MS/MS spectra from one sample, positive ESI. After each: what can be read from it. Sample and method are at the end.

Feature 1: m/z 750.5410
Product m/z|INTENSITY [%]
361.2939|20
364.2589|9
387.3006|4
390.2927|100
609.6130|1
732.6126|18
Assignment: Ion formula probably C43H77NO7P+. A better scan would help confirm this. Confidence 0.77. RT 20.5 min.
Peaks:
  364.2589 = C18H39NO4P+

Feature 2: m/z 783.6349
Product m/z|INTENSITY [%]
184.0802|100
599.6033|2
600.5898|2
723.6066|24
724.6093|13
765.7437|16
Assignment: The ion is C45H88N2O6P+. A better scan would help confirm this. RT 20.7 min.

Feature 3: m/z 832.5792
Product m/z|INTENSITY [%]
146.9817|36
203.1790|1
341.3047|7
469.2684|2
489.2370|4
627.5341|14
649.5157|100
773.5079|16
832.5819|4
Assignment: A weak lead: PC 38:4, C46H84NO8P, [M+Na]+. Confidence 0.50. RT 20.8 min.
Peaks:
  832.5819 = C46H84NNaO8P+ (precursor)
  773.5079 = C43H75NaO8P+ (loss of C3H9N)
  627.5341 = C41H71O4+
  489.2370 = C25H39NaO6P+
  341.3047 = C21H41O3+
  146.9817 = C2H5NaO4P+

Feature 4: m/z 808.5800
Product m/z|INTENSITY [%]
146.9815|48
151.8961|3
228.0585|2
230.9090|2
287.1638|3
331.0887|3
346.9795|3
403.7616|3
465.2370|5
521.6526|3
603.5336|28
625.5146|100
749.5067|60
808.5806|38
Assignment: Ion formula probably C44H84NNaO8P+. Class: Glycerophospholipids. Confidence 0.64. RT 20.9 min.
Peaks:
  808.5806 = C44H84NNaO8P+ (precursor)
  749.5067 = C41H75NaO8P+ (loss of C3H9N)
  465.2370 = C23H39NaO6P+
  146.9815 = C2H5NaO4P+

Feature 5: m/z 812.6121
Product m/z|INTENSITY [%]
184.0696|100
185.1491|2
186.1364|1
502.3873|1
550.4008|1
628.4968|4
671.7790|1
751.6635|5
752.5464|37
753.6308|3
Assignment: Ion formula probably C46H87NO8P+. A better scan would help confirm this. RT 21.0 min.

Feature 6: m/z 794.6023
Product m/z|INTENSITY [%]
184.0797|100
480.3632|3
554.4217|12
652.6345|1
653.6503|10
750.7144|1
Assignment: Ion formula probably C46H85NO7P+. A better scan would help confirm this. Much of the strong signal is not assigned to this ion. RT 21.1 min.

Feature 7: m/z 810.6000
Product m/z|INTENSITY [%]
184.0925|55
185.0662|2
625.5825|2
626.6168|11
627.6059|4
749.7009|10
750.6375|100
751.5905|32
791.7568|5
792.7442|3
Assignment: The ion is C46H85NO8P+. A better scan would help confirm this. Much of the strong signal is not assigned to this ion. RT 21.1 min.

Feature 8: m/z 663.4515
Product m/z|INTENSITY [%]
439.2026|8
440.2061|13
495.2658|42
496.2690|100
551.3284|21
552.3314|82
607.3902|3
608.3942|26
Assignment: [M+H]+ of C42H63O4P, probably Tris(2,4-di-tert-butylphenyl)phosphate, CC(C)(C)c1ccc(OP(=O)(Oc2ccc(C(C)(C)C)cc2C(C)(C)C)Oc2ccc(C(C)(C)C)cc2C(C)(C)C)c(C(C)(C)C)c1. RT 21.1 min.

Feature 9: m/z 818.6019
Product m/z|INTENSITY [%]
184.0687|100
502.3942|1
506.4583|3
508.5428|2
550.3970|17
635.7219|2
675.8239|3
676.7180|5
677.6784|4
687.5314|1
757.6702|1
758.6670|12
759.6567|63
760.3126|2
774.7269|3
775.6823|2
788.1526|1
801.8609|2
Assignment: Ion formula probably C48H85NO7P+. A better scan would help confirm this. Much of the strong signal is not assigned to this ion. RT 21.1 min.

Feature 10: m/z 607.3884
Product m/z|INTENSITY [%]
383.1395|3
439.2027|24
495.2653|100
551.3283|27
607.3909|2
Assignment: Likely formula C38H55O4P ([M+H]+, ion C38H56O4P+). Class: Organic phosphoric acids and derivatives. Confidence 0.88. RT 21.2 min.
Peaks:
  607.3909 = C38H56O4P+ (precursor)
  551.3283 = C34H48O4P+ (loss of C4H8)
  495.2653 = C30H40O4P+
  439.2027 = C26H32O4P+
Possible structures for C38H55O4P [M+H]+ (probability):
  CC(C)(C)c1ccc(OP(=O)(Oc2ccc(C(C)(C)C)cc2C(C)(C)C)Oc2ccc(C(C)(C)C)cc2C(C)(C)C)cc1 (in silico) 16%
  (2-tert-butylphenyl) bis(2,4-ditert-butylphenyl) phosphate, CC(C)(C)c1ccc(OP(=O)(Oc2ccccc2C(C)(C)C)Oc2ccc(C(C)(C)C)cc2C(C)(C)C)c(C(C)(C)C)c1 4%
  not listed 80%

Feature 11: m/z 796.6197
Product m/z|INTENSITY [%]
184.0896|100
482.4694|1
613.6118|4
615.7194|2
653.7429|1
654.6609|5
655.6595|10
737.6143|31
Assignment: Ion formula probably C46H87NO7P+. RT 21.2 min.

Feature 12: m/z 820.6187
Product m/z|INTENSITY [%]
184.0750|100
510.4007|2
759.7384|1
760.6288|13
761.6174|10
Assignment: Likely formula C48H86NO7P ([M+H]+, ion C48H87NO7P+). Class: Glycerophospholipids. Confidence 0.80. RT 21.3 min.
Peaks:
  761.6174 = C47H86O5P+ (loss of CHNO2)
  184.0750 = C12H10NO+

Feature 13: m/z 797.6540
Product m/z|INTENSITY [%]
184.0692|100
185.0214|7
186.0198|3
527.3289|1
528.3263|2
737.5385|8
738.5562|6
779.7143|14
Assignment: Ion formula probably C46H90N2O6P+. A better scan would help confirm this. RT 21.6 min.

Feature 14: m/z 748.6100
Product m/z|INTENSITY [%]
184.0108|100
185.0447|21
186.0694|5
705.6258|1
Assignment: Ion formula probably C42H85NO7P+. What was isolated is the M+2 isotope of that ion. RT 21.6 min.

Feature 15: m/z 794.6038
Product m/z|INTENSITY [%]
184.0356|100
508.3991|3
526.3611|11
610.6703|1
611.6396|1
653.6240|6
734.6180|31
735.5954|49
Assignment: Ion formula probably C46H85NO7P+. RT 21.6 min.

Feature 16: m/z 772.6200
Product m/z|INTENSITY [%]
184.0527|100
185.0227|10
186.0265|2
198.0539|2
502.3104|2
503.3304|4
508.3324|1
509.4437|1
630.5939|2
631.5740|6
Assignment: Likely formula C44H86NO7P ([M+H]+, ion C44H87NO7P+). A better scan would help confirm this. Confidence 0.73. RT 21.8 min.

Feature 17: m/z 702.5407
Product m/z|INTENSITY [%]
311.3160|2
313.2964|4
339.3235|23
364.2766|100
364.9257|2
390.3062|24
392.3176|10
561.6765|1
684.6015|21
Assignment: The ion is C39H77NO7P+. Class: Glycerophospholipids. A better scan would help confirm this. Confidence 0.94. RT 21.8 min.
Peaks:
  339.3235 = C22H43O2+

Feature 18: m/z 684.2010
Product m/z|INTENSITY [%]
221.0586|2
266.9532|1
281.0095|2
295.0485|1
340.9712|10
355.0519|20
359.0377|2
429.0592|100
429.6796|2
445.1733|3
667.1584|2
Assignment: Likely siloxane background ion. A better scan would help confirm this. Confidence 0.93. RT 21.9 min.

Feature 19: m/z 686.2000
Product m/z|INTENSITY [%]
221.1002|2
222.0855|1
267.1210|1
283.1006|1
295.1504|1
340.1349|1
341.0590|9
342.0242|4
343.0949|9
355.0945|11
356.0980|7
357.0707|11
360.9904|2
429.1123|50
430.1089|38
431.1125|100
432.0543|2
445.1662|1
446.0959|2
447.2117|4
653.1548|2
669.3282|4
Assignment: Likely siloxane background ion. A better scan would help confirm this. Confidence 0.93. RT 21.9 min.

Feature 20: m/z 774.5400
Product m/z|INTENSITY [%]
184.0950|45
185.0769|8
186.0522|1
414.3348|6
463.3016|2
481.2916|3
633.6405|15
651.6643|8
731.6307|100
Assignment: Ion formula probably C43H78NNaO7P+. A better scan would help confirm this. Much of the strong signal is not assigned to this ion. RT 21.9 min.

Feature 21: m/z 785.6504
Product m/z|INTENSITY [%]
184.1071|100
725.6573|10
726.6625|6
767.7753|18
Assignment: Ion formula probably C45H90N2O6P+. Much of the strong signal is not assigned to this ion. RT 22.0 min.

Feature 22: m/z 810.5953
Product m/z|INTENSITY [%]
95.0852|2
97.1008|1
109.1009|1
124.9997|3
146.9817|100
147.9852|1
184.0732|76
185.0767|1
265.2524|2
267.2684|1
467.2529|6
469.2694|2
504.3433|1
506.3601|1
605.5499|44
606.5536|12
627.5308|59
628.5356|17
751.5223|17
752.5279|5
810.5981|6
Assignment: The ion is C44H86NNaO8P+. A better scan would help confirm this. Confidence 0.92. RT 22.0 min.
Peaks:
  810.5981 = C44H86NNaO8P+ (precursor)
  751.5223 = C41H77NaO8P+ (loss of C3H9N)
  605.5499 = C39H73O4+
  467.2529 = C23H41NaO6P+
  146.9817 = C2H5NaO4P+

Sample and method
Acquired on: LTQ Velos ETD
Study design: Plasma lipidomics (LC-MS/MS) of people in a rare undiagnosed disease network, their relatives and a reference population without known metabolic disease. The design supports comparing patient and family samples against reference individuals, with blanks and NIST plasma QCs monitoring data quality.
Run type: pooled QC
Method: LC-MS/MS lipidomics positive mode
Project: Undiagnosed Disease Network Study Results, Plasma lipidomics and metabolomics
